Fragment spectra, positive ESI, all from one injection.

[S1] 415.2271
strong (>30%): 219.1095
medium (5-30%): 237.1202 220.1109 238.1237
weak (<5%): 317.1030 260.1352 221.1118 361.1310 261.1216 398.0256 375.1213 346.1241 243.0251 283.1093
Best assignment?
No formula scored well. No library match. Elutes at 120 s.

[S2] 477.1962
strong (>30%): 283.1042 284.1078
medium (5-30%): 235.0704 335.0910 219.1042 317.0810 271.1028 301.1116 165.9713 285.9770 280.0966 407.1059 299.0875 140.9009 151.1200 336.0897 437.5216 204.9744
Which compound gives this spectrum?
No formula scored well. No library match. Elutes at 121 s.

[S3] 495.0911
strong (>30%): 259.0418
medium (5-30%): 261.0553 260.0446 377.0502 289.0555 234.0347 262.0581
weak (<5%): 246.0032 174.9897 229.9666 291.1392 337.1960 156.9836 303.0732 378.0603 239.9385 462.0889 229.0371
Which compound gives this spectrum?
Candidate ion formulas, none certain: C21H23N2O8S2+ (score 0.17, explains 93%). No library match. Elutes at 24 s.

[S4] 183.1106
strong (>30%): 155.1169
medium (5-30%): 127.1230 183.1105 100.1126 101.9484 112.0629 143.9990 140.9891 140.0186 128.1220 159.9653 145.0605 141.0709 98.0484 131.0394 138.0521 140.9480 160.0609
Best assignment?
Fragments with one fitting formula: 127.1230 C7H15N2+, 100.1126 C6H14N+. No formula scored well. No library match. Elutes at 179 s.

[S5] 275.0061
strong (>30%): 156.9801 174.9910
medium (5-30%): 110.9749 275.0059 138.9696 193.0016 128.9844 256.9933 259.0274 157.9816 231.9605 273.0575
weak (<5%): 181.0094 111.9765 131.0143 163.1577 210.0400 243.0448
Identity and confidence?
Likely metal adduct ion. Elutes at 25 s.

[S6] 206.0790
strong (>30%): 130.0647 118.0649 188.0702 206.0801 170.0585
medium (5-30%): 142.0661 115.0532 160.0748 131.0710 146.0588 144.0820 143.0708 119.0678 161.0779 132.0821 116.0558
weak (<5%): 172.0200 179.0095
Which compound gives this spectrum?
[M+H]+ of C11H11NO3, probably Indolelactic acid, O=C(O)C(O)Cc1c[nH]c2ccccc12. Class: Indoles and derivatives. Elutes at 222 s.
Peak formulas, by exact mass: 115.0532 = C9H7+ (C2H5NO3 lost); 118.0649 = C8H8N+ (C3H4O3 lost); 130.0647 = C9H8N+ indolylmethyl (quinolinium); 132.0821 = C9H10N+ (C2H2O3 lost); 142.0661 = C10H8N+ (CH2O2 + H2O lost); 144.0820 = C10H10N+ (CH2O3 lost); 146.0588 = C9H8NO+ (C2H4O2 lost); 160.0748 = C10H10NO+ (CH2O2 lost); 170.0585 = C11H8NO+ (2 H2O lost); 188.0702 = C11H10NO2+ (H2O lost); 206.0801 = C11H12NO3+ precursor
Chance of each structure for C11H11NO3 [M+H]+: Indolelactic acid, O=C(O)C(O)Cc1c[nH]c2ccccc12: 87%; something else: 13%

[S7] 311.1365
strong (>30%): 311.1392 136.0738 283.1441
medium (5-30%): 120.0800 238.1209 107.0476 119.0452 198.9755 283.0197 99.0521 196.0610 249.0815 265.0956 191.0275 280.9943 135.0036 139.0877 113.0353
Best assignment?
Tentative composition C18H19N2O3+. This scan alone may not settle the call. Elutes at 242 s.
Peak formulas, by exact mass: 107.0476 = C7H7O+; 113.0353 = C4H5N2O2+; 119.0452 = C3H7N2O3+; 120.0800 = C8H10N+; 136.0738 = C8H10NO+; 139.0877 = C7H11N2O+; 238.1209 = C16H16NO+ (C2H3NO2 lost); 265.0956 = C16H13N2O2+ (C2H6O lost); 283.1441 = C17H19N2O2+ (CO lost); 311.1392 = C18H19N2O3+ precursor
Chance of each structure: cyclo(L-Tyr-Phe), O=C1NC(Cc2ccc(O)cc2)C(=O)NC1Cc1ccccc1 as [M+H]+: 18%; Tyr-Phe, NC(Cc1ccc(O)cc1)C(=O)NC(Cc1ccccc1)C(=O)O as [M+H-H2O]+: 4%; something else: 78%

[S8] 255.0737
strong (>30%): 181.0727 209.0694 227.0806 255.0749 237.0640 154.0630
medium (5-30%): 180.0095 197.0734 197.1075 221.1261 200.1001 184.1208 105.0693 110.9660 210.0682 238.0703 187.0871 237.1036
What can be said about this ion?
Neutral losses: C2H2O3 to 181.0727. Candidate ion formulas, none certain: C12H12N2NaO3+ (score 0.08, explains 54%). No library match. Elutes at 360 s.

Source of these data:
Source: Fusobacterium nucleatum
Acquired on: maXis
Preparation in this study: Biofilm ethyl acetate extraction, then acetonitrile/methanol; UHPLC Kinetex C18 with maXis qTOF, positive ESI, m/z 100-2000, data-dependent MS/MS.
Material: biofilm extract
Study: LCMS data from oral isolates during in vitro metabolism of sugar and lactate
